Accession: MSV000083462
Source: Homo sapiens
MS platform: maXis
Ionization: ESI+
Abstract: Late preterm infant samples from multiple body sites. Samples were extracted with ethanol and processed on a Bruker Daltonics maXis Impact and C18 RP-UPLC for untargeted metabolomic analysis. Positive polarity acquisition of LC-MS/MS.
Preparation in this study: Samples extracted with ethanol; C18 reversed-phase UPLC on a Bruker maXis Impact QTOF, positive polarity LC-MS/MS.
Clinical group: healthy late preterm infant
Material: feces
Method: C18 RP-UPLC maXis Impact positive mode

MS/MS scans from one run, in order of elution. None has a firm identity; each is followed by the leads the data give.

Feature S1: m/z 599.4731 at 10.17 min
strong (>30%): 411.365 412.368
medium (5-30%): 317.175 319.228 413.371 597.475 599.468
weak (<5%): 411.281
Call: Likely formula C38H62O5 ([M+H]+, ion C38H63O5+). (p = 0.73).
Ranked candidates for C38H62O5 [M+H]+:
CCC(CCC(C)C1CCC2C3C(=O)C=C4CC(OC(=O)CCCCCCCC(=O)O)CCC4(C)C3CCC12C)C(C)C (in silico), p=0.15
not listed, p=0.85
Peak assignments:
m/z 317.175 C19H25O4+
m/z 319.228 C20H31O3+
m/z 411.365 C29H47O+
m/z 599.468 C38H63O5+ (precursor)

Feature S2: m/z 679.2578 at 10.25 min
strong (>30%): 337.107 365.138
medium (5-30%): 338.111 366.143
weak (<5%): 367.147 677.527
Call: Tentative formulas, best first: C40H39O10+, score 0.15. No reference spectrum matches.

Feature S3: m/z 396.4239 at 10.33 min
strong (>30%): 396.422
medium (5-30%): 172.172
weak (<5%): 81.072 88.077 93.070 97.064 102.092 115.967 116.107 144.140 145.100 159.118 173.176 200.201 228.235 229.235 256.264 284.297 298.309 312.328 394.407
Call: Likely formula C26H53NO ([M+H]+, ion C26H54NO+). A better scan would help confirm this. (p = 0.87).
Ranked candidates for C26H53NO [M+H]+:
N-octyloctadecanamide, CCCCCCCCCCCCCCCCCC(=O)NCCCCCCCC, p=0.26
N-hexadecyldecanamide, CCCCCCCCCCCCCCCCNC(=O)CCCCCCCCC, p=0.13
16-methyl-N-octylheptadecanamide, CCCCCCCCNC(=O)CCCCCCCCCCCCCCC(C)C, p=0.09
N,N-dimethyltetracosanamide, CCCCCCCCCCCCCCCCCCCCCCCC(=O)N(C)C, p=0.05
not listed, p=0.47
Peak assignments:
m/z 81.072 C6H9+
m/z 88.077 C4H10NO+
m/z 93.070 C7H9+
m/z 97.064 C6H9O+
m/z 102.092 C5H12NO+
m/z 116.107 C6H14NO+
m/z 144.140 C8H18NO+
m/z 172.172 C10H22NO+
m/z 200.201 C12H26NO+
m/z 228.235 C14H30NO+
m/z 256.264 C16H34NO+
m/z 284.297 C18H38NO+
m/z 298.309 C19H40NO+
m/z 312.328 C20H42NO+
m/z 396.422 C26H54NO+ (precursor)

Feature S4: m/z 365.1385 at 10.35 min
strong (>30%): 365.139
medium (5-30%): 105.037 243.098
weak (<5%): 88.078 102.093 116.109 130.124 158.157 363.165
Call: Best ion formula, uncertain: C20H22NaO5+. A better scan would help confirm this.

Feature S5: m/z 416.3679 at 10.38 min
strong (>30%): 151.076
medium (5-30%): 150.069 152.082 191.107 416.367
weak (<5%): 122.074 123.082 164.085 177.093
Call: Tentative formulas, best first: C24H51NO2P+, score 0.39. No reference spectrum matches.

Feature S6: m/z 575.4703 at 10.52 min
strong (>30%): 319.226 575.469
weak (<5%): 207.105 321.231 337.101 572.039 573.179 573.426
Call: Tentative formulas, best first: C36H63O5+, score 0.20. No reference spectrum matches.

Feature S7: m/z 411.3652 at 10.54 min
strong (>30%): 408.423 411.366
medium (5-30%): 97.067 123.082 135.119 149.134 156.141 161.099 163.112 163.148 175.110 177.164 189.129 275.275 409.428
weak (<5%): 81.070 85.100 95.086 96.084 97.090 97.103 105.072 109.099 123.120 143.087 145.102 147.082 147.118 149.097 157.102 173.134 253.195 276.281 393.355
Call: Likely formula C29H46O ([M+H]+, ion C29H47O+). A better scan would help confirm this. (p = 0.76).
Ranked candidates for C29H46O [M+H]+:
Stigmasta-4,6-dien-3-one, CCC(CCC(C)C1CCC2C3C=CC4=CC(=O)CCC4(C)C3CCC12C)C(C)C, p=0.35
Stigmasta-3,5-dien-7-one, CCC(CCC(C)C1CCC2C3C(=O)C=C4C=CCCC4(C)C3CCC12C)C(C)C, p=0.06
not listed, p=0.59
Peak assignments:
m/z 81.070 C6H9+
m/z 85.100 C6H13+
m/z 95.086 C7H11+
m/z 97.067 C6H9O+
m/z 97.103 C7H13+
m/z 105.072 C8H9+
m/z 123.082 C8H11O+
m/z 135.119 C10H15+
m/z 143.087 C11H11+
m/z 145.102 C11H13+
m/z 147.082 C10H11O+
m/z 147.118 C11H15+
m/z 149.097 C10H13O+
m/z 149.134 C11H17+
m/z 157.102 C12H13+
m/z 161.099 C11H13O+
m/z 163.112 C11H15O+
m/z 163.148 C12H19+
m/z 173.134 C13H17+
m/z 177.164 C13H21+
m/z 189.129 C13H17O+
m/z 253.195 C19H25+
m/z 275.275 C20H35+
m/z 393.355 C29H45+
m/z 411.366 C29H47O+ (precursor)

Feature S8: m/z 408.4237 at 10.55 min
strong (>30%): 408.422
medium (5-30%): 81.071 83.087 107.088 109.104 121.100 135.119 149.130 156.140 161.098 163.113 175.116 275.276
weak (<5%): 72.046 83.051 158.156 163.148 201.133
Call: Likely formula C27H53NO ([M+H]+, ion C27H54NO+). A better scan would help confirm this. (p = 0.73).
Ranked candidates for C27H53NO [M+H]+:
N-pentyldocos-11-enamide, CCCCCCCCCCC=CCCCCCCCCCC(=O)NCCCCC, p=0.28
not listed, p=0.72
Peak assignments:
m/z 72.046 C3H6NO+
m/z 81.071 C6H9+
m/z 83.051 C5H7O+
m/z 83.087 C6H11+
m/z 107.088 C8H11+
m/z 121.100 C9H13+
m/z 135.119 C10H15+
m/z 156.140 C9H18NO+
m/z 158.156 C9H20NO+
m/z 163.148 C12H19+
m/z 408.422 C27H54NO+ (precursor)
